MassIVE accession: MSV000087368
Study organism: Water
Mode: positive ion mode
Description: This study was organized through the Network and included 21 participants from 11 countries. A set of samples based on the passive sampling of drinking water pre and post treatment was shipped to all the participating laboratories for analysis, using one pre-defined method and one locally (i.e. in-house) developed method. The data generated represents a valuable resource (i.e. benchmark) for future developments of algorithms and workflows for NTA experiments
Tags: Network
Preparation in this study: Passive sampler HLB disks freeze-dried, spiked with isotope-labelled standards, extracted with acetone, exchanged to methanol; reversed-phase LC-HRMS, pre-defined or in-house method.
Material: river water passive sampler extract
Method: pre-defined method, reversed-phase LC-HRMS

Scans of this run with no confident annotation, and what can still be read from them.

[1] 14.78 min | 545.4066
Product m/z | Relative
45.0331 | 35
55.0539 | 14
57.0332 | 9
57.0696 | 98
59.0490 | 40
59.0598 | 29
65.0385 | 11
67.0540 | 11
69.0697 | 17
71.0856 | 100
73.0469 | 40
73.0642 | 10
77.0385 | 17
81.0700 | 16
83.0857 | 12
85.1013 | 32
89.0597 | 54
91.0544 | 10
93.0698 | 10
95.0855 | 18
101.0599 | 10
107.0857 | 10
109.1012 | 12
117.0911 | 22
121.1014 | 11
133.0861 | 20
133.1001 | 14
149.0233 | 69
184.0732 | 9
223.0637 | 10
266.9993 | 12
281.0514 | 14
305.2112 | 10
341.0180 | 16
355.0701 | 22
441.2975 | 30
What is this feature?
By mass alone: 121.1014 C9H13+, 117.0911 C6H13O2+, 109.1012 C8H13+, 107.0857 C8H11+, 101.0599 C5H9O2+, 95.0855 C7H11+, 93.0698 C7H9+, 91.0544 C7H7+, 89.0597 C4H9O2+, 85.1013 C6H13+, 83.0857 C6H11+, 81.0700 C6H9+, 77.0385 C6H5+, 71.0856 C5H11+, 69.0697 C5H9+, 67.0540 C5H7+, 65.0385 C5H5+, 59.0490 C3H7O+, 57.0696 C4H9+, 57.0332 C3H5O+, 55.0539 C4H7+, 45.0331 C2H5O+. Possible markers: 89.0597 (polyethylene glycol unit). No formula scored well. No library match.

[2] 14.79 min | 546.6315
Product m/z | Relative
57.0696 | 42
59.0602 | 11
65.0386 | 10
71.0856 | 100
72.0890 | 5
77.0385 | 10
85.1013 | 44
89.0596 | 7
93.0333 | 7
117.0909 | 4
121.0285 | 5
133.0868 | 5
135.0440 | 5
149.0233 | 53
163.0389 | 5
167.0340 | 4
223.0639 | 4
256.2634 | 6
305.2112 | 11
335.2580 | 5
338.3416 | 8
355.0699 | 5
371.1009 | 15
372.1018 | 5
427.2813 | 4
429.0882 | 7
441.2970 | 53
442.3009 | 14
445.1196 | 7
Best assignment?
By mass alone: 93.0333 C6H5O+, 89.0596 C4H9O2+, 85.1013 C6H13+, 77.0385 C6H5+, 71.0856 C5H11+, 65.0386 C5H5+, 59.0602 C2H7N2+, 57.0696 C4H9+. No formula scored well. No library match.

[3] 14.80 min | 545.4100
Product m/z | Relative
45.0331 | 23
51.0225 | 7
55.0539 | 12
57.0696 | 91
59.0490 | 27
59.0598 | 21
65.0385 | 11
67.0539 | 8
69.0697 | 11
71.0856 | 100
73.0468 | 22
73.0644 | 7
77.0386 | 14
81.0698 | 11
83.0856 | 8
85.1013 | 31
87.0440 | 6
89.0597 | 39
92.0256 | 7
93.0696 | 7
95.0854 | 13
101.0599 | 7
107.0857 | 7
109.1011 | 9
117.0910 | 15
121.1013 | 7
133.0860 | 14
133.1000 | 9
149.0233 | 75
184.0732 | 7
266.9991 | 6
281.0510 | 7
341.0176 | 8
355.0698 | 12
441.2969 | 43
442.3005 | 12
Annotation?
By mass alone: 121.1013 C9H13+, 117.0910 C6H13O2+, 109.1011 C8H13+, 107.0857 C8H11+, 101.0599 C5H9O2+, 95.0854 C7H11+, 93.0696 C7H9+, 89.0597 C4H9O2+, 87.0440 C4H7O2+, 85.1013 C6H13+, 83.0856 C6H11+, 81.0698 C6H9+, 77.0386 C6H5+, 73.0644 C4H9O+, 71.0856 C5H11+, 69.0697 C5H9+, 67.0539 C5H7+, 65.0385 C5H5+, 59.0490 C3H7O+, 57.0696 C4H9+, 55.0539 C4H7+, 45.0331 C2H5O+. Possible markers: 89.0597 (polyethylene glycol unit). No formula scored well. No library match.

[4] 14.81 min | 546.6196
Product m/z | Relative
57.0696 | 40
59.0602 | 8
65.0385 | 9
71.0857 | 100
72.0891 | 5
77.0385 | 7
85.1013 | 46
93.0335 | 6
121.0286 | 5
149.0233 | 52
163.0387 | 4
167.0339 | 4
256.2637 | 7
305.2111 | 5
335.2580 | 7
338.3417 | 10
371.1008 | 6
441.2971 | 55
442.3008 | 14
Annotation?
By mass alone: 93.0335 C6H5O+, 85.1013 C6H13+, 77.0385 C6H5+, 71.0857 C5H11+, 65.0385 C5H5+, 59.0602 C2H7N2+, 57.0696 C4H9+. No formula scored well. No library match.

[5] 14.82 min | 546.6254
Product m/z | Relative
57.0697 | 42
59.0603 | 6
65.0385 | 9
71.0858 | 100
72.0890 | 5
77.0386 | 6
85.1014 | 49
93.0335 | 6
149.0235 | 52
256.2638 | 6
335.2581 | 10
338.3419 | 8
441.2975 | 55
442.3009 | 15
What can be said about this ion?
By mass alone: 93.0335 C6H5O+, 85.1014 C6H13+, 77.0386 C6H5+, 71.0858 C5H11+, 65.0385 C5H5+, 59.0603 C2H7N2+, 57.0697 C4H9+. No formula scored well. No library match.

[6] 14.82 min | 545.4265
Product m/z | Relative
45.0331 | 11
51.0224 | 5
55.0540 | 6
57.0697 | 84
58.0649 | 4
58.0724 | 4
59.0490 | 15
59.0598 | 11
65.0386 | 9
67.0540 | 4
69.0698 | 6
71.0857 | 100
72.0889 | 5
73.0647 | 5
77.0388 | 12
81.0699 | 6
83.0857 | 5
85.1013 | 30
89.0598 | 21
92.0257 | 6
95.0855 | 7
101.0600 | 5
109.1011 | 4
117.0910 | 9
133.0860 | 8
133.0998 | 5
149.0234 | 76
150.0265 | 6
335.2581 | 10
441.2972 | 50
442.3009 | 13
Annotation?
By mass alone: 117.0910 C6H13O2+, 101.0600 C5H9O2+, 95.0855 C7H11+, 89.0598 C4H9O2+, 85.1013 C6H13+, 81.0699 C6H9+, 77.0388 C6H5+, 73.0647 C4H9O+, 71.0857 C5H11+, 69.0698 C5H9+, 65.0386 C5H5+, 59.0490 C3H7O+, 57.0697 C4H9+, 55.0540 C4H7+, 45.0331 C2H5O+. Possible markers: 89.0598 (polyethylene glycol unit). No formula scored well. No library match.

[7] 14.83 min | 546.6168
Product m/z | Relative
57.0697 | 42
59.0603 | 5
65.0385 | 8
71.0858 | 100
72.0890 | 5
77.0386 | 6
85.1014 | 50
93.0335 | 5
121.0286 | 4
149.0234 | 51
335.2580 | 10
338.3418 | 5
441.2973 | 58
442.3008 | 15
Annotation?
By mass alone: 93.0335 C6H5O+, 85.1014 C6H13+, 77.0386 C6H5+, 71.0858 C5H11+, 65.0385 C5H5+, 59.0603 C2H7N2+, 57.0697 C4H9+. No formula scored well. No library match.

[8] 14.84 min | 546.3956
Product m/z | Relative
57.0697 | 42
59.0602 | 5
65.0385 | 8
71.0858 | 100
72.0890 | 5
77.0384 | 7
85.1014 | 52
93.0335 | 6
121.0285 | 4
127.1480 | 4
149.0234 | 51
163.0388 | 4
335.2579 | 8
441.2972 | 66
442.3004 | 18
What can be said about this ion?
By mass alone: 93.0335 C6H5O+, 85.1014 C6H13+, 77.0384 C6H5+, 71.0858 C5H11+, 65.0385 C5H5+, 59.0602 C2H7N2+, 57.0697 C4H9+. No formula scored well. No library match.

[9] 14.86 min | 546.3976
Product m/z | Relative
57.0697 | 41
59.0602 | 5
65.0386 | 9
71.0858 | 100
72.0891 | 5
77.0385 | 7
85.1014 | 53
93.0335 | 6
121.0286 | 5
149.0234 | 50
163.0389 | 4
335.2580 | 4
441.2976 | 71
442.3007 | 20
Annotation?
By mass alone: 93.0335 C6H5O+, 85.1014 C6H13+, 77.0385 C6H5+, 71.0858 C5H11+, 65.0386 C5H5+, 59.0602 C2H7N2+, 57.0697 C4H9+. No formula scored well. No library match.

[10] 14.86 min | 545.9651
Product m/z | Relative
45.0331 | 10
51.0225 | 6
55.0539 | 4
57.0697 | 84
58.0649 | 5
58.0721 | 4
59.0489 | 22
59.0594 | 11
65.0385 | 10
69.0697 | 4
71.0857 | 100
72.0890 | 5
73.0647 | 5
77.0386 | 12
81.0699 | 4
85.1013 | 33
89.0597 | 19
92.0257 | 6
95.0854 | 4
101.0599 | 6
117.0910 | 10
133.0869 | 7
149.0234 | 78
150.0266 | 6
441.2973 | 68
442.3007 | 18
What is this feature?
By mass alone: 117.0910 C6H13O2+, 101.0599 C5H9O2+, 89.0597 C4H9O2+, 85.1013 C6H13+, 77.0386 C6H5+, 71.0857 C5H11+, 65.0385 C5H5+, 59.0489 C3H7O+, 57.0697 C4H9+, 45.0331 C2H5O+. Possible markers: 89.0597 (polyethylene glycol unit). No formula scored well. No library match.

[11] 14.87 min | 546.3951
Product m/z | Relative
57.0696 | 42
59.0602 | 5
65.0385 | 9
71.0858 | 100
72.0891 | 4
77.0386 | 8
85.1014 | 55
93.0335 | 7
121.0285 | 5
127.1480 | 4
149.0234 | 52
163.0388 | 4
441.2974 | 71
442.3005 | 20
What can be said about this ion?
By mass alone: 93.0335 C6H5O+, 85.1014 C6H13+, 77.0386 C6H5+, 71.0858 C5H11+, 65.0385 C5H5+, 57.0696 C4H9+. No formula scored well. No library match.

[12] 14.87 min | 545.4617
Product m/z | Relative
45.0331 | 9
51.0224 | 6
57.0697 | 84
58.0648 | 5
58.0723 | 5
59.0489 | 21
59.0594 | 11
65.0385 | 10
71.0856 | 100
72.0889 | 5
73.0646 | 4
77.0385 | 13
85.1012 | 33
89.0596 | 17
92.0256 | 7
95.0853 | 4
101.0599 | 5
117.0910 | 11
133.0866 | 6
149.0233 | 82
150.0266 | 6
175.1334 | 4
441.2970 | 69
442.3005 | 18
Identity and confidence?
By mass alone: 117.0910 C6H13O2+, 101.0599 C5H9O2+, 89.0596 C4H9O2+, 85.1012 C6H13+, 77.0385 C6H5+, 71.0856 C5H11+, 65.0385 C5H5+, 59.0489 C3H7O+, 57.0697 C4H9+, 45.0331 C2H5O+. Possible markers: 89.0596 (polyethylene glycol unit). No formula scored well. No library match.

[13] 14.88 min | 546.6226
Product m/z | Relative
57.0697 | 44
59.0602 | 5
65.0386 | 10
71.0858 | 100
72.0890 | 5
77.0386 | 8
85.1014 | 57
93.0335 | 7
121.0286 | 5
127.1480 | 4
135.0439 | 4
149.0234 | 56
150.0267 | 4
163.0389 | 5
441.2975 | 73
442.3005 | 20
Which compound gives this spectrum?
By mass alone: 93.0335 C6H5O+, 85.1014 C6H13+, 77.0386 C6H5+, 71.0858 C5H11+, 65.0386 C5H5+, 57.0697 C4H9+. No formula scored well. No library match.

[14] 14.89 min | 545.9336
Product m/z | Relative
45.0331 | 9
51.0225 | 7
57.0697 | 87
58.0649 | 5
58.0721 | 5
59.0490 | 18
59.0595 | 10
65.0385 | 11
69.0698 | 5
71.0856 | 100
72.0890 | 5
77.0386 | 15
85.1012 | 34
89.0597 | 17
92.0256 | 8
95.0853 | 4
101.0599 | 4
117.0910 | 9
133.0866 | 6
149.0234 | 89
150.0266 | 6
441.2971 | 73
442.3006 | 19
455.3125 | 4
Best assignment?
By mass alone: 117.0910 C6H13O2+, 89.0597 C4H9O2+, 85.1012 C6H13+, 77.0386 C6H5+, 71.0856 C5H11+, 65.0385 C5H5+, 59.0490 C3H7O+, 58.0649 C3H8N+, 57.0697 C4H9+, 51.0225 C4H3+, 45.0331 C2H5O+. Possible markers: 89.0597 (polyethylene glycol unit). No formula scored well. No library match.

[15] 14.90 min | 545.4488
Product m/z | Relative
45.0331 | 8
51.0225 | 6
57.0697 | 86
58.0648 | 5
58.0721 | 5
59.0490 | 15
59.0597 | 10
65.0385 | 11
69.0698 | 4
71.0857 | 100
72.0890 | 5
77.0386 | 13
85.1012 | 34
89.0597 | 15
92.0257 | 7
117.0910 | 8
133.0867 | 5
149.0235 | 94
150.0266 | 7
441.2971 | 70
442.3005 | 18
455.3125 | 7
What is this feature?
By mass alone: 117.0910 C6H13O2+, 89.0597 C4H9O2+, 85.1012 C6H13+, 77.0386 C6H5+, 71.0857 C5H11+, 65.0385 C5H5+, 59.0490 C3H7O+, 58.0648 C3H8N+, 57.0697 C4H9+, 51.0225 C4H3+, 45.0331 C2H5O+. Possible markers: 89.0597 (polyethylene glycol unit). No formula scored well. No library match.

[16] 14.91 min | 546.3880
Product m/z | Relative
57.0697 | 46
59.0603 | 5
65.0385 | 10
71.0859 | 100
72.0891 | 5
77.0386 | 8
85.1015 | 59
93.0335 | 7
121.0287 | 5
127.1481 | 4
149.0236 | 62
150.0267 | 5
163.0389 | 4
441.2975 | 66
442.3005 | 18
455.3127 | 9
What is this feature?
By mass alone: 93.0335 C6H5O+, 85.1015 C6H13+, 77.0386 C6H5+, 71.0859 C5H11+, 65.0385 C5H5+, 57.0697 C4H9+. No formula scored well. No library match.
